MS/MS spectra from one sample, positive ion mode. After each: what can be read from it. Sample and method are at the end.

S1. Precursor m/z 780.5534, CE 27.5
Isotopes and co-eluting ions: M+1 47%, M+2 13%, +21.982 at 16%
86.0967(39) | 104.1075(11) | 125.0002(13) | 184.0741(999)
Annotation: Best ion formula, uncertain: C42H80NNaO8P+. This ion alone may not settle the call. RT 422 s.

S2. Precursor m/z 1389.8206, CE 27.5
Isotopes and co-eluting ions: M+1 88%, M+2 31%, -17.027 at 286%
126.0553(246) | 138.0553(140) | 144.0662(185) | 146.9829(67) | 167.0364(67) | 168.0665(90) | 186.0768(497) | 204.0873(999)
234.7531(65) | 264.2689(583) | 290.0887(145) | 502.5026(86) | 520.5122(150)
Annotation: [M+NH4]+ of C65H117N3O27; a weak lead is CCCCCCCCCCCCCC=CC(O)C(COC1OC(CO)C(OC2OC(CO)C(OC3OC(CO)C(O)C(O)C3NC(C)=O)C(OC3(C(=O)O)CC(O)C(NC(=O)CO)C(C(O)C(O)CO)O3)C2O)C(O)C1O)NC(=O)CCCCCCCCCCCCCCC or something close to it. RT 429 s.
Annotated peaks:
126.0553 C6H8NO2+
138.0553 C7H8NO2+
144.0662 C6H10NO3+
168.0665 C8H10NO3+
186.0768 C8H12NO4+
204.0873 C8H14NO5+
264.2689 C18H34N+
290.0887 C11H16NO8+
502.5026 C34H64NO+
Chance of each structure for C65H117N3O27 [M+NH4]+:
CCCCCCCCCCCCCC=CC(O)C(COC1OC(CO)C(OC2OC(CO)C(OC3OC(CO)C(O)C(O)C3NC(C)=O)C(OC3(C(=O)O)CC(O)C(NC(=O)CO)C(C(O)C(O)CO)O3)C2O)C(O)C1O)NC(=O)CCCCCCCCCCCCCCC 0.17
none of these 0.83

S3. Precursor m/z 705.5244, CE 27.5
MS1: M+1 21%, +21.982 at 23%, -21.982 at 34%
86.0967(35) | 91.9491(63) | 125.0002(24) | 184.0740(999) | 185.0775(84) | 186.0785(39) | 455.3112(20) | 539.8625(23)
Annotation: Lipid PC 30:1 (C38H74NO8P, [M+H]+); chains and positions are not fixed. The selected precursor is its M+1 isotope peak. RT 439 s.

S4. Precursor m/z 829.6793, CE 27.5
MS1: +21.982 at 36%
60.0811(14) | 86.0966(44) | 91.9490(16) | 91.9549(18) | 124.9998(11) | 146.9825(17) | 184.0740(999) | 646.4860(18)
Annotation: Best ion formula, uncertain: C47H94N2O7P+. RT 442 s.
Annotated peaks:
86.0966 C5H12N+
184.0740 C5H15NO4P+

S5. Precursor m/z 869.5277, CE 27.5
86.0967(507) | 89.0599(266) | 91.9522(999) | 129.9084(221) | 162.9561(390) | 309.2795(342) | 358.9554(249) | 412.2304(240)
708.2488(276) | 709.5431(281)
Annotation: Small ions: 89.0599 C4H9O2+, 86.0967 C5H12N+. Commonly read as 89.0599 (polyethylene glycol unit), 86.0967 (leucine or isoleucine immonium), though other structures fit. No formula scored well. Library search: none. RT 442 s.

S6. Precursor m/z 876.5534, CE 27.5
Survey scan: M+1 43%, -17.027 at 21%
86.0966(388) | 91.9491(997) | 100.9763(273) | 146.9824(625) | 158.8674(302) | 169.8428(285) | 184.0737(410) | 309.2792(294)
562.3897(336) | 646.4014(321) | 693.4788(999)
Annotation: Ion C50H80NNaO8P+, likely [M+Na]+ of C50H80NO8P; structure open. A better scan would help confirm this. RT 446 s.
Annotated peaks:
86.0966 C5H12N+
146.9824 C2H5NaO4P+

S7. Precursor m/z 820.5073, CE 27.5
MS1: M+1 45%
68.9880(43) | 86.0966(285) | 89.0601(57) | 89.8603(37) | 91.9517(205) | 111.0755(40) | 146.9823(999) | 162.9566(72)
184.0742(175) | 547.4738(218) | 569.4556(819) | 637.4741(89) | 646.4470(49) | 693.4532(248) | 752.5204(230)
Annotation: Small ions: 89.0601 C4H9O2+, 86.0966 C5H12N+. No formula scored well. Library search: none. RT 448 s.

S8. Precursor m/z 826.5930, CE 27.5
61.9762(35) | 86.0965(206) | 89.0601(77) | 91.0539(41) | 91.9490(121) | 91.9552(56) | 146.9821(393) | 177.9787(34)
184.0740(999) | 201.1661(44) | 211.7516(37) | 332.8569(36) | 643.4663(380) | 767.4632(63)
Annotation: Likely the lipid PC 38:4;O (C46H84NO9P, [M+H]+). A better scan would help confirm this. The spectrum may be mixed. RT 448 s.
Annotated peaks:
86.0965 C5H12N+
91.0539 C7H7+
184.0740 C5H15NO4P+

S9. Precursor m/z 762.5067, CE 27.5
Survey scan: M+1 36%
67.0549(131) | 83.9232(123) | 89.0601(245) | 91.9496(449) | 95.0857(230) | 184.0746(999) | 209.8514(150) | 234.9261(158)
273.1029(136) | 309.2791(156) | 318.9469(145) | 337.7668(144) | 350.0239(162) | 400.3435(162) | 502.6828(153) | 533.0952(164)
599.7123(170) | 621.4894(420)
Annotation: Best ion formula, uncertain: C43H73NO8P+. Likely class: Glycerophospholipids. RT 448 s.
Annotated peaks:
67.0549 C5H7+
95.0857 C7H11+
184.0746 C5H15NO4P+
309.2791 C20H37O2+
400.3435 C23H46NO4+
621.4894 C41H65O4+

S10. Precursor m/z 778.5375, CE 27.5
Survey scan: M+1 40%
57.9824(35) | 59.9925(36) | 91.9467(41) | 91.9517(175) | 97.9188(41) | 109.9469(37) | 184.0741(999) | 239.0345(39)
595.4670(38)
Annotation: The ion is C42H78NNaO8P+. Likely class: Glycerophospholipids. This ion alone may not settle the call. RT 448 s.

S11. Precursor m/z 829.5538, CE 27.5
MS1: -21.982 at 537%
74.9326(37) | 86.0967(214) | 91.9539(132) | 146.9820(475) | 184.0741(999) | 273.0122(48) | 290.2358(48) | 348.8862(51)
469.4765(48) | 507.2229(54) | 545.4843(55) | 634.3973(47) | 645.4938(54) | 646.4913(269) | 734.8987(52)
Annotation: Best ion formula, uncertain: C46H80NNaO8P+. The selected precursor is its M+1 isotope peak. RT 453 s.

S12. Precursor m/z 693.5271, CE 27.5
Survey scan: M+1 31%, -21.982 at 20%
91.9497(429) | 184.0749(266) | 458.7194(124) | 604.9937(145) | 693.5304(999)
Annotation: The ion is C37H75NO8P+. The selected precursor is its M+1 isotope peak. RT 455 s.

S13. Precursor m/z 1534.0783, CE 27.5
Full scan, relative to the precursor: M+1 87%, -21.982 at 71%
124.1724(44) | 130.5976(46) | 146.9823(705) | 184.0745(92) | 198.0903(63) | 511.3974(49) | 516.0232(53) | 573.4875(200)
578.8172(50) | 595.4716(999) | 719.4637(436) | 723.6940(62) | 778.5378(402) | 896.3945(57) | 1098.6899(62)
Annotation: The ion is C84H156N2NaO16P2+. This ion alone may not settle the call. Much of the strong signal is not assigned to this ion. RT 459 s.

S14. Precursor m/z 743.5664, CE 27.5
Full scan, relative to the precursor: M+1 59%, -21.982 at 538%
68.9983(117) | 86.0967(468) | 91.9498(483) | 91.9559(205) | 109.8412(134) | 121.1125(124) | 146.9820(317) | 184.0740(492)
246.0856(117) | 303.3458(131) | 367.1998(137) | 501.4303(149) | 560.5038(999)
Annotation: Likely the lipid SM 34:0;O3 (C39H81N2O7P, [M+Na]+). RT 462 s.
Annotated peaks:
68.9983 C3HO2+
86.0967 C5H12N+
146.9820 C2H5NaO4P+

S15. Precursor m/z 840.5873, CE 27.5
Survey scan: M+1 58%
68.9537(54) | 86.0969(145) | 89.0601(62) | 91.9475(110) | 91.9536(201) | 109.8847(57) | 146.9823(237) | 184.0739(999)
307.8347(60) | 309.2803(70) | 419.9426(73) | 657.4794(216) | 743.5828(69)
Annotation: Small ions: 89.0601 C4H9O2+, 86.0969 C5H12N+. No formula scored well. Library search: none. RT 462 s.

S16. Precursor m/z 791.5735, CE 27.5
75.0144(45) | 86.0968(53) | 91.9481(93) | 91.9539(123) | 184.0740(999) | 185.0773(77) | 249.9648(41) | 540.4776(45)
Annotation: Best ion formula, uncertain: C46H81NO7P+. The selected precursor is its M+1 isotope peak. RT 463 s.

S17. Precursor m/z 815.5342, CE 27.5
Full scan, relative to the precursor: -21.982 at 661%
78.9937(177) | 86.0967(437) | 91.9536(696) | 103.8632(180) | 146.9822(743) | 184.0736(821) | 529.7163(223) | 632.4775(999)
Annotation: Best ion formula, uncertain: C45H78NNaO8P+. RT 466 s.

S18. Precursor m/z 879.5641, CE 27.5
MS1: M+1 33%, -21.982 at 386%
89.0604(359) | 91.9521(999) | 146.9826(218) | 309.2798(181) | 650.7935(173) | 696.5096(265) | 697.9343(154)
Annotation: Best ion formula, uncertain: C50H82NNaO8P+. The selected precursor is its M+1 isotope peak. RT 469 s.

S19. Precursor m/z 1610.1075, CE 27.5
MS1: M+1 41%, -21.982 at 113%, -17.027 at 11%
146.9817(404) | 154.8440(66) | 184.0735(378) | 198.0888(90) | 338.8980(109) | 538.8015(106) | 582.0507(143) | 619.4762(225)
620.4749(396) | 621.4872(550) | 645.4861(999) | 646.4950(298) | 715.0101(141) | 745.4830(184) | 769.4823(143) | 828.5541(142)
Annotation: Best ion formula, uncertain: C90H160N2NaO16P2+. This ion alone may not settle the call. Much of the strong signal is not assigned to this ion. RT 471 s.

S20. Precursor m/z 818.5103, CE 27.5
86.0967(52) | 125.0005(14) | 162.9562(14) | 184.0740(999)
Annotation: Likely the lipid PC 36:5 (C44H78NO8P, [M+K]+). This ion alone may not settle the call. The spectrum may be mixed. RT 472 s.
Annotated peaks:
86.0967 C5H12N+

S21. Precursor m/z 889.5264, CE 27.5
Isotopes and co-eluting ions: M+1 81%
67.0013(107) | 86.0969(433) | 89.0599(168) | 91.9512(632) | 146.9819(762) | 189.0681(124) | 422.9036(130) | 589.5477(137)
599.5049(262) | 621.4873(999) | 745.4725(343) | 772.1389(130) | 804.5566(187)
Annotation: Small ions: 89.0599 C4H9O2+, 86.0969 C5H12N+. Commonly read as 89.0599 (polyethylene glycol unit), 86.0969 (leucine or isoleucine immonium), though other structures fit. No formula scored well. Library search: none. RT 487 s.

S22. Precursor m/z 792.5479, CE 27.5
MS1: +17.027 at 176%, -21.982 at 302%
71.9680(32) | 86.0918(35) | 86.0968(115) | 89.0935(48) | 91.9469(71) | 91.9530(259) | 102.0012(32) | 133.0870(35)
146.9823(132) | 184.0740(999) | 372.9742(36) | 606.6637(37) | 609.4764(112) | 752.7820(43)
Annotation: Best ion formula, uncertain: C45H79NO8P+. RT 487 s.
Annotated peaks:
86.0968 C5H12N+
184.0740 C5H15NO4P+

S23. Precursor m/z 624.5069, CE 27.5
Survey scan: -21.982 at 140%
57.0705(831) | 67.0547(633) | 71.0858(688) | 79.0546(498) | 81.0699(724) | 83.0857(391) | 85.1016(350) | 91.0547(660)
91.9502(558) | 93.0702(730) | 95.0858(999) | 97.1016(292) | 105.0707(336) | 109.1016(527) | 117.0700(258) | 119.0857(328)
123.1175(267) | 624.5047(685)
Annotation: Small ions: 123.1175 C9H15+, 119.0857 C9H11+, 117.0700 C9H9+, 109.1016 C8H13+, 105.0707 C8H9+, 97.1016 C7H13+, 95.0858 C7H11+, 93.0702 C7H9+, 91.0547 C7H7+, 85.1016 C6H13+, 83.0857 C6H11+, 81.0699 C6H9+, 79.0546 C6H7+, 71.0858 C5H11+, 67.0547 C5H7+, 57.0705 C4H9+. Commonly read as 91.0547 (benzyl or tropylium), though other structures fit. No formula scored well. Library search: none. RT 488 s.

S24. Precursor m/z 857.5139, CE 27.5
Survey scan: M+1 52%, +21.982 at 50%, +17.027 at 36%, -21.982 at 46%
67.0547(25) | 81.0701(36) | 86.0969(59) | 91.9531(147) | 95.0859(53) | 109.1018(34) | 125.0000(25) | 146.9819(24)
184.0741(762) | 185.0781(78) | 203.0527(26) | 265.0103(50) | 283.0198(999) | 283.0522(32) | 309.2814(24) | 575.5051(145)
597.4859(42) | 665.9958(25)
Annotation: Small ions: 95.0859 C7H11+, 86.0969 C5H12N+. No formula scored well. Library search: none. RT 490 s.

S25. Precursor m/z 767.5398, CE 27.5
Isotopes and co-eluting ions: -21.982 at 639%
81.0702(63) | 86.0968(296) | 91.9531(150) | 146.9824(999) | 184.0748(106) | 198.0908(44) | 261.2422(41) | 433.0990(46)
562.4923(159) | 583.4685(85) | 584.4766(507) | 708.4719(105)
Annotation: Best ion formula, uncertain: C41H78NNaO8P+. RT 491 s.

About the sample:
Organism or sample type: Mus musculus
Acquired on: Thermo Q Exactive Orbitrap
Run details: medium: control diet; material: blood plasma; treatment: dimethyl fumarate; chromatography: Reversed phase; Thermo Acclaim C30 (150 x 2.1mm,3um); diet: ctrl; sample source: Plasma
Project: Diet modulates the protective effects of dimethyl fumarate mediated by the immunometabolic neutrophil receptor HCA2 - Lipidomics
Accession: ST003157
